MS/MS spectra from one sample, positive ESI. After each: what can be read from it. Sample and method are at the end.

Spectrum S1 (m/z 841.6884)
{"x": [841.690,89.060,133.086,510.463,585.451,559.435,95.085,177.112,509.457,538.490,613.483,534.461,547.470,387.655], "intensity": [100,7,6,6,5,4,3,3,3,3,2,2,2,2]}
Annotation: Best ion formula, uncertain: C51H94NaO7+. The spectrum may be mixed. Retention time: 10.0 min. CE 35.
Assigned peaks: m/z 841.690 precursor | m/z 585.451 C35H62NaO5+ | m/z 509.457 C32H61O4+ | m/z 95.085 C7H11+

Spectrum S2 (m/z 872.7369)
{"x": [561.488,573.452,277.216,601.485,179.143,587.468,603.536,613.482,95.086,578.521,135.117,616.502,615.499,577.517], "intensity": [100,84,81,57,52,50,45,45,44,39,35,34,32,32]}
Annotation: Ion C54H98NO7+, likely [M+NH4]+ of C54H94O7; structure open. Class: Glycerolipids. (p = 0.85). Retention time: 10.0 min. CE 35.
Assigned peaks: m/z 615.499 C39H67O5+ | m/z 613.482 C39H65O5+ | m/z 603.536 C39H71O4+ | m/z 601.485 C38H65O5+ | m/z 587.468 C37H63O5+ | m/z 577.517 C37H69O4+ | m/z 573.452 C36H61O5+ | m/z 561.488 C36H65O4+ | m/z 277.216 C18H29O2+ | m/z 179.143 C12H19O+ | m/z 95.086 C7H11+

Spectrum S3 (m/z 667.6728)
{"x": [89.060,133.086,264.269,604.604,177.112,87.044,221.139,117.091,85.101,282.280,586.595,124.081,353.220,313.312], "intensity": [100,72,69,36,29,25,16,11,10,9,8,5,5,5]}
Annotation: Tentatively the lipid Cer 42:1;O2 (C42H83NO3, [M+NH4]+). A better scan would help confirm this. (p = 0.83). Retention time: 9.9 min. CE 35.
Assigned peaks: m/z 604.604 C40H78NO2+ (loss of C2H9NO) | m/z 282.280 C18H36NO+ | m/z 264.269 C18H34N+ | m/z 117.091 C6H13O2+ | m/z 87.044 C4H7O2+ | m/z 85.101 C6H13+

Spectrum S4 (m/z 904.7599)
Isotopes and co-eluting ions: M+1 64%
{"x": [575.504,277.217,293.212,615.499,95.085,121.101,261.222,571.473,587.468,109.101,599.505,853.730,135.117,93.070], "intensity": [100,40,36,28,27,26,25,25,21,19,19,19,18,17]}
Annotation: Best ion formula, uncertain: C55H102NO8+. Retention time: 10.0 min. CE 35.
Assigned peaks: m/z 615.499 C39H67O5+ | m/z 599.505 C39H67O4+ | m/z 587.468 C37H63O5+ | m/z 575.504 C37H67O4+ | m/z 571.473 C37H63O4+ | m/z 293.212 C18H29O3+ | m/z 277.217 C18H29O2+ | m/z 261.222 C18H29O+ | m/z 109.101 C8H13+ | m/z 95.085 C7H11+ | m/z 93.070 C7H9+

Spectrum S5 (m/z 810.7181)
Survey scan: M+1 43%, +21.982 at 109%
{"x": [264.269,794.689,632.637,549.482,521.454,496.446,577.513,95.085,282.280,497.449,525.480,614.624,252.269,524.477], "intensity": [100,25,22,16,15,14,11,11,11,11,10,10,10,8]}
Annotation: Ion C49H96NO7+, likely [M+H]+ of C49H95NO7; structure open. (p = 0.76). Retention time: 9.9 min. CE 35.
Candidates for C49H95NO7 [M+H]+, with the chance of each: 7% CCCCCCCCCCCCCC=CC(O)C(COC1CC(CO)C(O)C(O)C1O)NC(=O)CCCCCCCCCCCCCCCCCCCCCCC (in silico) | 7% CCCCCCCCCCCCCC=CC(O)C(COC1OC(CO)C(O)C(O)C1C)NC(=O)CCCCCCCCCCCCCCCCCCCCCCC (in silico) | 3% CCCCCCCCCCCCCC=CC(O)C(COC1OC(CC)C(O)C(O)C1O)NC(=O)CCCCCCCCCCCCCCCCCCCCCCC (in silico) | 83% something else
Assigned peaks: m/z 794.689 C48H92NO7+ (loss of CH4) | m/z 614.624 C42H80NO+ (loss of C7H16O6) | m/z 282.280 C18H36NO+ | m/z 264.269 C18H34N+ | m/z 252.269 C17H34N+ | m/z 95.085 C7H11+

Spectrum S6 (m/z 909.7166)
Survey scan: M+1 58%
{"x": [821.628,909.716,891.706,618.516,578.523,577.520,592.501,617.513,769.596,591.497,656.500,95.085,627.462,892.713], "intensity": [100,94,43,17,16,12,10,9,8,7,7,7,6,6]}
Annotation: Best ion formula, uncertain: C55H98NaO8+. Retention time: 10.0 min. CE 35.
Assigned peaks: m/z 909.716 precursor | m/z 891.706 C55H96NaO7+ (loss of H2O) | m/z 821.628 C50H86NaO7+ (loss of C5H12O) | m/z 627.462 C39H63O6+ | m/z 577.520 C37H69O4+ | m/z 95.085 C7H11+

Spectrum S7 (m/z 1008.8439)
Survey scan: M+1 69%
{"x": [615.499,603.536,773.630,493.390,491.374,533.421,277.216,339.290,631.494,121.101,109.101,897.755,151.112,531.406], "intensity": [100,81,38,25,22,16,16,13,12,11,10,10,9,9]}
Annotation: By mass alone: 151.112 C10H15O+, 109.101 C8H13+. Retention time: 10.0 min. CE 35.

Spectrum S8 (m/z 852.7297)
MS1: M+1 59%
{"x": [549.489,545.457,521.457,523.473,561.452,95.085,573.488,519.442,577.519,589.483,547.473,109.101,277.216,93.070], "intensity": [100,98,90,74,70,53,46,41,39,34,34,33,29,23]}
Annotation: Ion C51H98NO8+, likely [M+NH4]+ of C51H94O8; structure open. (p = 0.71). Retention time: 9.9 min. CE 35.
Assigned peaks: m/z 577.519 C37H69O4+ | m/z 549.489 C35H65O4+ | m/z 547.473 C35H63O4+ | m/z 523.473 C33H63O4+ | m/z 521.457 C33H61O4+ | m/z 519.442 C33H59O4+ | m/z 277.216 C18H29O2+ | m/z 109.101 C8H13+ | m/z 95.085 C7H11+ | m/z 93.070 C7H9+

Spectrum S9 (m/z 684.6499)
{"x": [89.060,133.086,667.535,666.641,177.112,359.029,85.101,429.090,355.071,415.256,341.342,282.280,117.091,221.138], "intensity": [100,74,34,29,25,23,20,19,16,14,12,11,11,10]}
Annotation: Likely the lipid Cer 42:0;O4 (C42H85NO5, [M+H]+). (p = 0.90). Retention time: 10.0 min. CE 35.
Assigned peaks: m/z 666.641 C42H84NO4+ (loss of H2O) | m/z 341.342 C22H45O2+ | m/z 282.280 C18H36NO+ | m/z 117.091 C6H13O2+ | m/z 85.101 C6H13+

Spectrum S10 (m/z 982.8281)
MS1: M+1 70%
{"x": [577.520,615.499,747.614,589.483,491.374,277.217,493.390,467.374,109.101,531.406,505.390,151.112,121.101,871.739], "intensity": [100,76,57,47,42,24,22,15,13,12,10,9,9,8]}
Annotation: By mass alone: 151.112 C10H15O+, 109.101 C8H13+. Retention time: 9.9 min. CE 35.

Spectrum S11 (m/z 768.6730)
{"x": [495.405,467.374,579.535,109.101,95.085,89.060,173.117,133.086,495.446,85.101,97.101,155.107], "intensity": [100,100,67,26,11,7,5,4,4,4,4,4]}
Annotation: Best ion formula, uncertain: C46H90NO7+. Retention time: 10.0 min. CE 35.
Assigned peaks: m/z 579.535 C37H71O4+ (loss of C9H19NO3) | m/z 495.405 C30H55O5+ | m/z 467.374 C28H51O5+ | m/z 173.117 C9H17O3+ | m/z 109.101 C8H13+ | m/z 95.085 C7H11+ | m/z 85.101 C6H13+

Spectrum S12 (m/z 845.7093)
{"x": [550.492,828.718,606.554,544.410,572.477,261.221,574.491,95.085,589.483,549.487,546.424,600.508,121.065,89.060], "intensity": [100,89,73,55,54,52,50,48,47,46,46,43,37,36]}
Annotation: By mass alone: 121.065 C8H9O+, 95.085 C7H11+, 89.060 C4H9O2+. Retention time: 10.1 min. CE 35.

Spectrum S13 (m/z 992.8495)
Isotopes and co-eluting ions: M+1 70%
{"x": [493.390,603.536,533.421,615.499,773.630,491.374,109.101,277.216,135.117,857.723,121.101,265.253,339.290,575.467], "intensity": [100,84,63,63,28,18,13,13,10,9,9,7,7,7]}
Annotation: By mass alone: 109.101 C8H13+. Retention time: 10.1 min. CE 35.

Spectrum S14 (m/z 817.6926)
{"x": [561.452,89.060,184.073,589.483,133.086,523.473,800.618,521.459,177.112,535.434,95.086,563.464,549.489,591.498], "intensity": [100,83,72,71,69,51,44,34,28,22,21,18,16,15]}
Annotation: By mass alone: 95.086 C7H11+, 89.060 C4H9O2+. The spectrum may be mixed. Retention time: 10.0 min. CE 35.

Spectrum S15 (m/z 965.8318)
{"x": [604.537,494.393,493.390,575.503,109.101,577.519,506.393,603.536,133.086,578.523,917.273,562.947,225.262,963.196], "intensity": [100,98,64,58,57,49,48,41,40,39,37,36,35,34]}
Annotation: By mass alone: 109.101 C8H13+. The spectrum may be mixed. Retention time: 10.0 min. CE 35.

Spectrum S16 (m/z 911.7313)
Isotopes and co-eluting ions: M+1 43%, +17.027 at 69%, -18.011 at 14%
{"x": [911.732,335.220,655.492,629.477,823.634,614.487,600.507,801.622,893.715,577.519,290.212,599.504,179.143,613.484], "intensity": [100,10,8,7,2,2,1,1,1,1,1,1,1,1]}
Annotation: Best ion formula, uncertain: C55H100NaO8+. Retention time: 9.9 min. CE 35.
Assigned peaks: m/z 911.732 precursor | m/z 655.492 C39H68NaO6+ | m/z 614.487 C37H67NaO5+• | m/z 613.484 C39H65O5+ | m/z 599.504 C39H67O4+ | m/z 335.220 C18H32NaO4+ | m/z 179.143 C12H19O+

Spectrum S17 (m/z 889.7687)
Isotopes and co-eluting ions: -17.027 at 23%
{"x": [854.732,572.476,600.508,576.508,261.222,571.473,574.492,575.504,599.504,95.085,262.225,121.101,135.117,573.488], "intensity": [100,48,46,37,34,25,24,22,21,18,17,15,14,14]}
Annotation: Best ion formula, uncertain: C55H102NO7+. Retention time: 10.0 min. CE 35.

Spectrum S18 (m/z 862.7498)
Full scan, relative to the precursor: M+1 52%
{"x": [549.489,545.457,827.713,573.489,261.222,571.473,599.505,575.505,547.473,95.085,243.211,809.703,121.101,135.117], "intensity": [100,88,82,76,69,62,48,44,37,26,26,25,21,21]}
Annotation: Ion C53H100NO7+, likely [M+NH4]+ of C53H96O7; structure open. Class: Glycerolipids. (p = 0.97). Retention time: 10.1 min. CE 35.
Assigned peaks: m/z 827.713 C53H95O6+ (loss of H2O + NH3) | m/z 809.703 C53H93O5+ (loss of 2 H2O + NH3) | m/z 575.505 C37H67O4+ | m/z 573.489 C37H65O4+ | m/z 549.489 C35H65O4+ | m/z 547.473 C35H63O4+ | m/z 545.457 C35H61O4+ | m/z 261.222 C18H29O+ | m/z 243.211 C18H27+ | m/z 95.085 C7H11+

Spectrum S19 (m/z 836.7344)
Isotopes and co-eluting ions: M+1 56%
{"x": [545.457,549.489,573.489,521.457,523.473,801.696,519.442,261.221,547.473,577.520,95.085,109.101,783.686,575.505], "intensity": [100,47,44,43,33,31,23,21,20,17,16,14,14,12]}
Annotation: Ion formula C51H98NO7+; adduct and structure open. Class: Glycerolipids. (p = 0.92). Retention time: 10.0 min. CE 35.
Assigned peaks: m/z 801.696 C51H93O6+ (loss of H2O + NH3) | m/z 783.686 C51H91O5+ (loss of 2 H2O + NH3) | m/z 577.520 C37H69O4+ | m/z 575.505 C37H67O4+ | m/z 549.489 C35H65O4+ | m/z 547.473 C35H63O4+ | m/z 523.473 C33H63O4+ | m/z 521.457 C33H61O4+ | m/z 519.442 C33H59O4+ | m/z 261.221 C18H29O+ | m/z 109.101 C8H13+ | m/z 95.085 C7H11+

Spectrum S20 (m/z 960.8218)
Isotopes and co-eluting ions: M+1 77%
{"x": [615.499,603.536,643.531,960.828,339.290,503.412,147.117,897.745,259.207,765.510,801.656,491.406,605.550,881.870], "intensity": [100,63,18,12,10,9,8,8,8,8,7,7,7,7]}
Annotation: Best ion formula, uncertain: C59H110NO8+. Retention time: 10.0 min. CE 35.
Assigned peaks: m/z 960.828 precursor | m/z 643.531 C41H71O5+ | m/z 615.499 C39H67O5+ | m/z 605.550 C39H73O4+ | m/z 603.536 C39H71O4+ | m/z 339.290 C21H39O3+ | m/z 147.117 C11H15+

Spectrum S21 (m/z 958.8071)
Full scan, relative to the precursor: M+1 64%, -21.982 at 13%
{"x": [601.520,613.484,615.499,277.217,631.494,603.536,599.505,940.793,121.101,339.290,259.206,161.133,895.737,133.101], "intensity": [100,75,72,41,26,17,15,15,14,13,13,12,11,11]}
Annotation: Ion C59H108NO8+, likely [M+NH4]+ of C59H104O8; structure open. (p = 0.86). Retention time: 10.1 min. CE 35.
Assigned peaks: m/z 940.793 C59H106NO7+ (loss of H2O) | m/z 895.737 C57H99O7+ (loss of C2H9NO) | m/z 631.494 C39H67O6+ | m/z 615.499 C39H67O5+ | m/z 613.484 C39H65O5+ | m/z 603.536 C39H71O4+ | m/z 601.520 C39H69O4+ | m/z 599.505 C39H67O4+ | m/z 339.290 C21H39O3+ | m/z 277.217 C18H29O2+ | m/z 259.206 C18H27O+ | m/z 161.133 C12H17+

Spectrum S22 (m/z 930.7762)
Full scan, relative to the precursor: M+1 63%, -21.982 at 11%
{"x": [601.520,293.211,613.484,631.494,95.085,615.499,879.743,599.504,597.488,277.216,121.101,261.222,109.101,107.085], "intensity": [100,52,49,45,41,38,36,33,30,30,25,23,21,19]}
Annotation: Best ion formula, uncertain: C57H104NO8+. Retention time: 10.1 min. CE 35.
Assigned peaks: m/z 631.494 C39H67O6+ | m/z 615.499 C39H67O5+ | m/z 613.484 C39H65O5+ | m/z 601.520 C39H69O4+ | m/z 599.504 C39H67O4+ | m/z 597.488 C39H65O4+ | m/z 293.211 C18H29O3+ | m/z 277.216 C18H29O2+ | m/z 261.222 C18H29O+ | m/z 109.101 C8H13+ | m/z 107.085 C8H11+ | m/z 95.085 C7H11+

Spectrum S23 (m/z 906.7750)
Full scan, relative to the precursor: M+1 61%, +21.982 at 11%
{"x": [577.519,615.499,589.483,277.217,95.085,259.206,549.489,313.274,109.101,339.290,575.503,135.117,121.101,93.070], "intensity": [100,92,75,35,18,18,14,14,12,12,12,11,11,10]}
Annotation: Best ion formula, uncertain: C55H104NO8+. Retention time: 9.9 min. CE 35.
Assigned peaks: m/z 589.483 C37H65O5+ | m/z 577.519 C37H69O4+ | m/z 575.503 C37H67O4+ | m/z 549.489 C35H65O4+ | m/z 339.290 C21H39O3+ | m/z 313.274 C19H37O3+ | m/z 277.217 C18H29O2+ | m/z 259.206 C18H27O+ | m/z 109.101 C8H13+ | m/z 95.085 C7H11+ | m/z 93.070 C7H9+

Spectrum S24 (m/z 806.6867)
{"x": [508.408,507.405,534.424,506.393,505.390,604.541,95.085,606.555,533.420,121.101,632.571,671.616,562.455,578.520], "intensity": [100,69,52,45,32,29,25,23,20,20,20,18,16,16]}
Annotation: By mass alone: 95.085 C7H11+. Retention time: 9.9 min. CE 35.

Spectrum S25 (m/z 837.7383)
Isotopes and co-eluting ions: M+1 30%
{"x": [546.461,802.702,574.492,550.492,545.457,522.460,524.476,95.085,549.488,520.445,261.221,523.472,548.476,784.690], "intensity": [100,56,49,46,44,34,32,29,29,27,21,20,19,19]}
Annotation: Best ion formula, uncertain: C55H97O5+. A better scan would help confirm this. Retention time: 10.0 min. CE 35.

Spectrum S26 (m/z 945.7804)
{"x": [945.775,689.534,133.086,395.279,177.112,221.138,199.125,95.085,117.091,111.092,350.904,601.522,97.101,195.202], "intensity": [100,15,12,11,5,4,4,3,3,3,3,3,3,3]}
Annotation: By mass alone: 117.091 C6H13O2+, 111.092 C6H11N2+, 97.101 C7H13+, 95.085 C7H11+. The spectrum may be mixed. Retention time: 10.0 min. CE 35.

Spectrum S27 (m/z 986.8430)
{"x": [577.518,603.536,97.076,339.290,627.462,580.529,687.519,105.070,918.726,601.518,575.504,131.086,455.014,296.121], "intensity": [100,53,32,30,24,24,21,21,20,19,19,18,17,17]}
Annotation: By mass alone: 131.086 C10H11+, 105.070 C8H9+, 97.076 C5H9N2+. Retention time: 9.9 min. CE 35.

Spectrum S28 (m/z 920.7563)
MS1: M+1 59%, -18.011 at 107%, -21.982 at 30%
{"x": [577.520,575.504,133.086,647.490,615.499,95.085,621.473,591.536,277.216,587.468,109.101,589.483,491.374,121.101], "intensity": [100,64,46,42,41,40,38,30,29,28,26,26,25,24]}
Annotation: Best ion formula, uncertain: C55H102NO9+. Another ion of the same compound would help confirm this. (p = 0.62). Retention time: 10.0 min. CE 35.
Assigned peaks: m/z 647.490 C39H67O7+ | m/z 621.473 C37H65O7+ | m/z 615.499 C39H67O5+ | m/z 591.536 C38H71O4+ | m/z 589.483 C37H65O5+ | m/z 587.468 C37H63O5+ | m/z 577.520 C37H69O4+ | m/z 575.504 C37H67O4+ | m/z 491.374 C30H51O5+ | m/z 277.216 C18H29O2+ | m/z 109.101 C8H13+ | m/z 95.085 C7H11+

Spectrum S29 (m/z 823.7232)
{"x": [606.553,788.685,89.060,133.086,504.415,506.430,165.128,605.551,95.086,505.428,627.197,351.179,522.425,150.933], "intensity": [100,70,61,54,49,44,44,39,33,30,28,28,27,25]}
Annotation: Best ion formula, uncertain: C50H96NO7+. What was isolated is the M+1 isotope of that ion. (p = 0.70) The spectrum may be mixed. Retention time: 10.0 min. CE 35.

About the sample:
Organism: Homo sapiens
Mass spectrometer: Obitrap ID-X Tribrid
Clinical group: deceased body donor
Material: tibial bone
Time: 2-10 days (fresh, pre-placement)
Decomposition stage: Fresh
Method: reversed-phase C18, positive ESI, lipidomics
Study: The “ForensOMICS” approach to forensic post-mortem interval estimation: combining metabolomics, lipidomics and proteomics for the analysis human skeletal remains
